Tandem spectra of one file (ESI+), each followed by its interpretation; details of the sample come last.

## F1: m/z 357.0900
# s, above 50% of base peak
190.0325 [C10H8NOS+], 208.0435 [C10H10NO2S+]
# m, 15-50%
120.0448 [C7H6NO+], 137.0053 [C7H5OS+], 307.0536 [C17H11N2O2S+ loss of CH6O2]
# w, below 15%
78.9846, 101.0414, 132.0440 [C8H6NO+], 178.0329 [C9H8NOS+], 191.0348, 195.0630, 202.0335, 209.0456, 210.0398, 219.0327, 220.0419, 251.0658, 308.0560, 309.0705, 325.0653 [C17H13N2O3S+ loss of CH4O], 337.0642, 354.3396
Annotation: Likely formula C18H16N2O4S ([M+H]+, ion C18H17N2O4S+). Confidence 0.77. Eluted at 19.7 min.

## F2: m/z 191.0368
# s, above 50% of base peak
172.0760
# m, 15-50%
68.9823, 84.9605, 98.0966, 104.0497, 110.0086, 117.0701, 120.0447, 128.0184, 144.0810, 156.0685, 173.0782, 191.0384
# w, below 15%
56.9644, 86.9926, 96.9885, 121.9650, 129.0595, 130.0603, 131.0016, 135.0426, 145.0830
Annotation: Ion formula C10H8ClN2+; adduct and structure open. This scan alone may not settle the call. Some main peaks are unassigned, so the spectrum may be mixed. Eluted at 19.7 min.

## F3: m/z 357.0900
# s, above 50% of base peak
208.0431 [C10H10NO2S+]
# m, 15-50%
137.0062 [C7H5OS+], 190.0323 [C10H8NOS+]
# w, below 15%
67.0538 [C5H7+], 78.9841 [CH3O2S+], 97.1019, 101.0412, 115.0576, 120.0445 [C7H6NO+], 132.0443 [C8H6NO+], 191.0351, 192.0283, 209.0460, 219.0323, 220.0435 [C11H10NO2S+], 223.0470, 229.0531, 241.0624, 243.9750, 307.0549 [C17H11N2O2S+ loss of CH6O2], 325.0655 [C17H13N2O3S+ loss of CH4O], 337.0647
Annotation: Likely formula C18H16N2O4S ([M+H]+, ion C18H17N2O4S+). Confidence 0.75. Eluted at 19.7 min.

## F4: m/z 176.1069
# s, above 50% of base peak
150.0378, 158.0968 [C11H12N+ loss of H2O]
# m, 15-50%
84.9598, 91.0543 [C7H7+ loss of C4H7NO], 118.0654 [C8H8N+ loss of C3H6O], 134.0595 [C8H8NO+ loss of C3H6], 143.0733 [C10H9N+•]
# w, below 15%
56.9646, 58.9949, 77.0387 [C6H5+ loss of C5H9NO], 79.0549 [C6H7+ loss of C5H7NO], 82.9814, 98.9759, 104.0486, 106.0650 [C7H8N+ loss of C4H6O], 117.0566 [C8H7N+•], 119.0735, 120.0446 [C7H6NO+ loss of C4H8], 130.0648 [C9H8N+ loss of C2H6O], 131.0023, 151.0396, 159.0983
Annotation: Likely formula C11H13NO ([M+H]+, ion C11H14NO+). Confidence 0.84. Eluted at 19.8 min.

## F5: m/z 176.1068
# s, above 50% of base peak
150.0375, 158.0967 [C11H12N+ loss of H2O]
# m, 15-50%
91.0545 [C7H7+ loss of C4H7NO], 106.0652 [C7H8N+ loss of C4H6O], 118.0656 [C8H8N+ loss of C3H6O], 120.0445 [C7H6NO+ loss of C4H8], 134.0606 [C8H8NO+ loss of C3H6], 143.0733 [C10H9N+•], 159.1007
# w, below 15%
58.9948, 79.0542 [C6H7+ loss of C5H7NO], 84.9595, 92.0497 [C6H6N+ loss of C5H8O], 116.0492 [C8H6N+ loss of C3H8O], 117.0577 [C8H7N+•], 119.0719, 130.0649 [C9H8N+ loss of C2H6O], 132.0814 [C9H10N+ loss of C2H4O], 133.0536, 144.0769, 146.0618, 151.0415
Annotation: Likely formula C11H13NO ([M+H]+, ion C11H14NO+). Confidence 0.85. Eluted at 19.8 min.

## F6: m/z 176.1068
# s, above 50% of base peak
143.0735 [C10H9N+•], 150.0375, 158.0969 [C11H12N+ loss of H2O]
# m, 15-50%
91.0544 [C7H7+ loss of C4H7NO], 106.0653 [C7H8N+ loss of C4H6O], 117.0577 [C8H7N+•], 118.0652 [C8H8N+ loss of C3H6O], 130.0655 [C9H8N+ loss of C2H6O], 134.0605 [C8H8NO+ loss of C3H6]
# w, below 15%
56.9645, 58.9951, 79.0541 [C6H7+ loss of C5H7NO], 104.0496 [C7H6N+ loss of C4H8O], 105.0450, 116.0497 [C8H6N+ loss of C3H8O], 119.0717, 120.0450 [C7H6NO+ loss of C4H8], 144.0771, 147.0675, 151.0410, 159.0998, 176.1080 [precursor]
Annotation: Likely formula C11H13NO ([M+H]+, ion C11H14NO+). Confidence 0.85. Eluted at 19.9 min.

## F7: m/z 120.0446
# s, above 50% of base peak
65.0384 [C5H5+ loss of C2HNO], 92.0496 [C6H6N+ loss of CO]
# w, below 15%
56.9648, 66.0419, 72.0804, 78.9847, 91.0537, 93.0529, 99.9469, 110.0596, 118.0658, 120.0447 [precursor]
Annotation: Likely 2-Aminobenzoic acid, Nc1ccccc1C(=O)O or a close isomer (C7H7NO2, [M+H-H2O]+). Confidence 0.75. Eluted at 20.0 min.
Chance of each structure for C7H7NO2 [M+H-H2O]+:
2-Aminobenzoic acid, Nc1ccccc1C(=O)O (0.47)
none of these (0.53)

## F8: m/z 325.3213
# s, above 50% of base peak
308.2958 [C20H38NO+ loss of NH3]
# m, 15-50%
190.0325, 307.0544, 309.2990
# w, below 15%
128.0531, 146.0275, 172.0423, 183.0558, 197.0859, 201.0655, 215.0963, 222.0227, 229.0618, 233.1068, 251.1181, 263.0826, 263.9057, 285.2793, 305.0387, 308.0579, 310.3028, 323.2498
Annotation: Likely formula C20H40N2O ([M+H]+, ion C20H41N2O+). Confidence 0.87. Eluted at 20.1 min.

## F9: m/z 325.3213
# s, above 50% of base peak
308.2956 [C20H38NO+ loss of NH3]
# m, 15-50%
190.0322, 307.0547, 309.2987
# w, below 15%
71.0851, 120.0449, 128.0528, 146.0275, 172.0432, 183.0550, 191.0374, 197.0860, 215.0963, 222.0214, 229.0612, 233.1069, 263.0814, 279.0599, 305.0389, 308.0584, 310.3035, 323.2491
Annotation: Likely formula C20H40N2O ([M+H]+, ion C20H41N2O+). Confidence 0.87. Eluted at 20.1 min.

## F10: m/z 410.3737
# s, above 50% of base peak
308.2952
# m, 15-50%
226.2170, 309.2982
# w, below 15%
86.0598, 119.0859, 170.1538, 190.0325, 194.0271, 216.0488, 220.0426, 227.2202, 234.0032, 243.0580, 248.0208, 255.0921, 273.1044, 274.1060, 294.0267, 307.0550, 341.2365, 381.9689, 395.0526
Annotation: Ranked ion formulas (unconfirmed): C24H48N3O2+, score 0.75. Top candidate: [M+H]+ of C24H47N3O2. If C24H48N3O2+: main product ions: 308.2952 C20H38NO+, 226.2170 C14H28NO+, 170.1538 C10H20NO+, 86.0598 C4H8NO+. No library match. Eluted at 20.1 min.

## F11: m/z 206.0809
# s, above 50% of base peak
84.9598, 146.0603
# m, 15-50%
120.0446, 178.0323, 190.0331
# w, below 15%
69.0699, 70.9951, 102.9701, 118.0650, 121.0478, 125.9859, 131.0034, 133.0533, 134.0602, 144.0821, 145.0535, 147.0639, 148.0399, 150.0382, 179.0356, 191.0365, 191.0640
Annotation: Best ion formula, uncertain: C11H12NO3+. This scan alone may not settle the call. Eluted at 20.1 min.

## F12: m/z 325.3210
# s, above 50% of base peak
308.2954 [C20H38NO+ loss of NH3]
# m, 15-50%
190.0323, 307.0550, 309.2987, 323.2486
# w, below 15%
84.9600, 120.0450, 128.0533, 146.0267, 172.0425, 183.0554, 191.0344, 197.0851, 215.0952, 222.0220, 229.0611, 233.1069, 263.0823, 305.0393, 306.0415, 308.0557, 310.3014
Annotation: Likely formula C20H40N2O ([M+H]+, ion C20H41N2O+). Confidence 0.87. Eluted at 20.1 min.

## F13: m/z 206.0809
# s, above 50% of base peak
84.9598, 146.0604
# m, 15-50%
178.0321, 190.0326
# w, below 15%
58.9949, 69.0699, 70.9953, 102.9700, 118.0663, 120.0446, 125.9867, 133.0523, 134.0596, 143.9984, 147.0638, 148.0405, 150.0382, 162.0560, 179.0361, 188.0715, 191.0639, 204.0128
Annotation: Probably not a sample metabolite as such: calcium adduct ion, CaC5H16N3O3+. Confidence 0.82. Eluted at 20.2 min.

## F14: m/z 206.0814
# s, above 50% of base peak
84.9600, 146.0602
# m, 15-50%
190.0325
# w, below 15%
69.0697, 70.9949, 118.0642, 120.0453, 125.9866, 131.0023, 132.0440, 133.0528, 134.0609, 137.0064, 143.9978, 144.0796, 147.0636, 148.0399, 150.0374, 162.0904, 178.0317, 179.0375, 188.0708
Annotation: Likely formula C11H11NO3 ([M+H]+, ion C11H12NO3+). Eluted at 20.2 min.

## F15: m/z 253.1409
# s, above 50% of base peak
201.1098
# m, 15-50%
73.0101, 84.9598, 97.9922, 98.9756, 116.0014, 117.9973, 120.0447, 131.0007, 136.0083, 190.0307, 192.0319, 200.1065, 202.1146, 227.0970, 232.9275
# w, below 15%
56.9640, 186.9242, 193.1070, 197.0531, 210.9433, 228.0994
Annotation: Formula: undetermined. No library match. Eluted at 20.2 min.

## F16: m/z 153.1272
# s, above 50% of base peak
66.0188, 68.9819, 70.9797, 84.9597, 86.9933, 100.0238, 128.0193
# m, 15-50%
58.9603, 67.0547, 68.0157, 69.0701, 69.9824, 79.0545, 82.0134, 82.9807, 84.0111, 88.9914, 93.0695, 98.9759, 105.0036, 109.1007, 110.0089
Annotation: Best ion formula, uncertain: C10H17O+. Some main peaks are unassigned, so the spectrum may be mixed. Eluted at 20.2 min.

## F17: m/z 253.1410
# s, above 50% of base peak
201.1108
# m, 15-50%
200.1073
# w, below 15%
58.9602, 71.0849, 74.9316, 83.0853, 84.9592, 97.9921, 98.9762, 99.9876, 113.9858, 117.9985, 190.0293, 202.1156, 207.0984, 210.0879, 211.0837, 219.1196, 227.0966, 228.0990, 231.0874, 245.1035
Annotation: By mass alone: 83.0853 C6H11+. Formula: undetermined. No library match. Eluted at 20.3 min.

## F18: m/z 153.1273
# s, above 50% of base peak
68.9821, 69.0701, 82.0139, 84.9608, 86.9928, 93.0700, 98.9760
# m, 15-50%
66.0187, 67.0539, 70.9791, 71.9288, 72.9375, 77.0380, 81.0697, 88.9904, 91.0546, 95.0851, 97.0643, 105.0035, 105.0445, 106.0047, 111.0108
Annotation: Best ion formula, uncertain: C10H17O+. Some main peaks are unassigned, so the spectrum may be mixed. Eluted at 20.3 min.

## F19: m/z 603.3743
# s, above 50% of base peak
136.0759 [C8H10NO+], 264.1352 [C13H18N3O3+]
# m, 15-50%
340.2486 [C19H34NO4+]
# w, below 15%
84.0446 [C4H6NO+], 101.0711 [C4H9N2O+], 102.0550 [C4H8NO2+], 137.0792, 206.9952, 219.1132 [C12H15N2O2+], 236.1397, 247.1087 [C13H15N2O3+], 265.1194, 265.1381, 266.1404, 275.1054, 289.0091, 307.0208, 312.2544 [C18H34NO3+], 322.2360, 333.9900, 341.2520, 375.1671
Annotation: Best ion formula, uncertain: C32H51N4O7+. Confidence 0.86. Eluted at 20.3 min.

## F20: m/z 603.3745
# s, above 50% of base peak
136.0760 [C8H10NO+], 264.1350 [C13H18N3O3+]
# m, 15-50%
102.0551 [C4H8NO2+], 340.2495 [C19H34NO4+]
# w, below 15%
84.0444 [C4H6NO+], 91.0544, 101.0712 [C4H9N2O+], 103.0590, 137.0789, 219.1130 [C12H15N2O2+], 236.1403, 247.1083 [C13H15N2O3+], 265.1381, 289.0104, 307.0539, 312.2542, 322.2370, 333.9895, 341.2526
Annotation: Best ion formula, uncertain: C32H51N4O7+. Confidence 0.86. Eluted at 20.3 min.

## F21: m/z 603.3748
# s, above 50% of base peak
136.0760 [C8H10NO+], 264.1349 [C13H18N3O3+]
# m, 15-50%
340.2491 [C19H34NO4+]
# w, below 15%
84.0446 [C4H6NO+], 101.0710 [C4H9N2O+], 102.0550 [C4H8NO2+], 119.0484, 137.0796, 147.0455, 219.1138, 236.1401, 247.1081 [C13H15N2O3+], 248.1113, 265.1378, 266.1401, 275.1023, 289.0087, 312.2537, 333.9891, 341.2521, 375.1677
Annotation: Best ion formula, uncertain: C32H51N4O7+. Confidence 0.86. Eluted at 20.4 min.

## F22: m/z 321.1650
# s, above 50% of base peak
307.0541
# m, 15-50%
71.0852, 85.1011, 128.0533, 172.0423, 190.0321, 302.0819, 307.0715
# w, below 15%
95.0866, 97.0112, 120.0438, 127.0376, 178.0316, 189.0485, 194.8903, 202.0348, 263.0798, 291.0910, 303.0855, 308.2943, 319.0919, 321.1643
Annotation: By mass alone: 85.1011 C6H13+, 71.0852 C5H11+. Formula: undetermined. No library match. Eluted at 20.4 min.

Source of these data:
Species: Pseudomonas protegens
Mass spectrometer: maXis
Preparation in this study: Cultures grown in DMBgly, KsB, MM9 or R4 media; extracts analysed by LC-MS/MS on a maXis qTOF.
Sample metadata: medium: DMBgly; strain: Pf5
Data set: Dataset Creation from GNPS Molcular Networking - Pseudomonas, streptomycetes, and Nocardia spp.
